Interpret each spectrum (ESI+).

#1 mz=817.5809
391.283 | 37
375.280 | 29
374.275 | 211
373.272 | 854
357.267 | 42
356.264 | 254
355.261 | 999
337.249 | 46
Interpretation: Ion formula C48H81O10+; adduct and structure open. This scan alone may not settle the call. It comes off at 5.4 min.

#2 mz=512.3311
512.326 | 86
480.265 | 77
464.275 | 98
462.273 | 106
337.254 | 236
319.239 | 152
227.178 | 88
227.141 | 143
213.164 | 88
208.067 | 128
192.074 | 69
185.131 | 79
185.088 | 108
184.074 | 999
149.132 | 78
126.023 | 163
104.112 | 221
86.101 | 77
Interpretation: Likely formula C24H50NO8P ([M+H]+, ion C24H51NO8P+). Class: Glycerophospholipids. Estimated probability 0.73. It comes off at 5.5 min.
Peak assignments: 149.132 C11H17+ | 184.074 C5H15NO4P+ | 213.164 C16H21+ | 227.141 C9H24O4P+ | 319.239 C17H36O3P+

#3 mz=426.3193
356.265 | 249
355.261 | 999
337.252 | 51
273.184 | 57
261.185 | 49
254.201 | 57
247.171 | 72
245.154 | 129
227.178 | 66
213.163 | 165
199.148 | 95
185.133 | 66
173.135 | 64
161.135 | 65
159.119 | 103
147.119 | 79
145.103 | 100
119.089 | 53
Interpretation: Ion formula C24H44NO5+; adduct and structure open. This scan alone may not settle the call. It comes off at 5.4 min.

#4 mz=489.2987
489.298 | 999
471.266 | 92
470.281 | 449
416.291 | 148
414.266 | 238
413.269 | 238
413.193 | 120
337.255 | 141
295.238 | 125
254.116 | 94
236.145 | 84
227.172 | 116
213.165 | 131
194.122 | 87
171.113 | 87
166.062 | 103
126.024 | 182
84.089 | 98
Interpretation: Tentative composition C26H43NNaO6+. The selected precursor is its M+1 isotope peak. It comes off at 5.0 min.

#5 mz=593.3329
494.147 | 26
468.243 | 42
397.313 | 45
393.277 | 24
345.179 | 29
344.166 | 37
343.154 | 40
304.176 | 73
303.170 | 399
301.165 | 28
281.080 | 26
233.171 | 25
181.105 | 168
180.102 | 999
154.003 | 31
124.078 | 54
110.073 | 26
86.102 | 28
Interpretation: Tentatively Urobilinogen, CCC1=C(C)C(Cc2[nH]c(Cc3[nH]c(CC4NC(=O)C(C)=C4CC)c(C)c3CCC(=O)O)c(CCC(=O)O)c2C)NC1=O (C33H44N4O6, [M+H]+). Class: Tetrapyrroles and derivatives. Estimated probability 0.62. It comes off at 5.6 min.
Ranked candidates for C33H44N4O6 [M+H]+: 0.62 Urobilinogen, CCC1=C(C)C(Cc2[nH]c(Cc3[nH]c(CC4NC(=O)C(C)=C4CC)c(C)c3CCC(=O)O)c(CCC(=O)O)c2C)NC1=O | 0.06 CCC1=C(C)C(Cc2[nH]c(Cc3[nH]c(CC4NC(=O)C(CC)=C4C)c(C)c3CCC(=O)O)c(CCC(=O)O)c2C)NC1=O | 0.32 none of these
Peak assignments: 180.102 C10H14NO2+ | 303.170 C17H23N2O3+

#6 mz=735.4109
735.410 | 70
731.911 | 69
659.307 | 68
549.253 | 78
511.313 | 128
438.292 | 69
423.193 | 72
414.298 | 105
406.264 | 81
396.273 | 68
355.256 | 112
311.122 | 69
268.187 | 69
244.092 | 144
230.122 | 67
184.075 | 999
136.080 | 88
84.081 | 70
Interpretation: Fragments with one fitting formula: 84.081 C5H10N+. Formula: undetermined. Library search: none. It comes off at 5.8 min.

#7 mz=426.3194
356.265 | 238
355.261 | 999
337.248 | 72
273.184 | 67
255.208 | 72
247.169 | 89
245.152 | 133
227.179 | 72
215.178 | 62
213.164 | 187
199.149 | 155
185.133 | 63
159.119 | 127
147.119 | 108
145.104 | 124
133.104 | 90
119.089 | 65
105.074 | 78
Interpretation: Ion formula C24H44NO5+; adduct and structure open. This scan alone may not settle the call. It comes off at 5.4 min.

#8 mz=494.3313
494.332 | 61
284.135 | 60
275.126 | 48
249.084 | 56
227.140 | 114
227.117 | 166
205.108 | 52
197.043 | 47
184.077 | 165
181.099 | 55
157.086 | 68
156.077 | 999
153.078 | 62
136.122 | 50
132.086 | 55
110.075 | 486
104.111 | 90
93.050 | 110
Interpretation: [M+H]+ of C25H43N5O5; a weak lead is CCCCCCCCCCCCCC(=O)NCC(=O)NC(C)C(=O)NC(Cc1cnc[nH]1)C(=O)O or something close to it. Class: Polypeptides. Estimated probability 0.59. It comes off at 5.8 min.
Ranked candidates for C25H43N5O5 [M+H]+: 0.59 CCCCCCCCCCCCCC(=O)NCC(=O)NC(C)C(=O)NC(Cc1cnc[nH]1)C(=O)O | 0.41 none of these
Peak assignments: 156.077 C6H10N3O2+ | 157.086 C8H13O3+ | 184.077 C12H10NO+ | 227.117 C12H13N5+• | 227.140 C11H19N2O3+ | 284.135 C11H18N5O4+ | 494.332 C25H44N5O5+ (precursor)

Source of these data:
Organism or sample type: Mus musculus
Instrument: maXis 4G
Study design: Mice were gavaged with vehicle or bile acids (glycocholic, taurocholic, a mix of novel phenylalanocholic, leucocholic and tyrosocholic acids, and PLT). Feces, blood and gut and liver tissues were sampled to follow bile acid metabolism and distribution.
Sample metadata: treatment: glycocholic acid gavage; extract: methanol-water (7:3); material: duodenum
Data set: Bile acids gavage experiment
Accession: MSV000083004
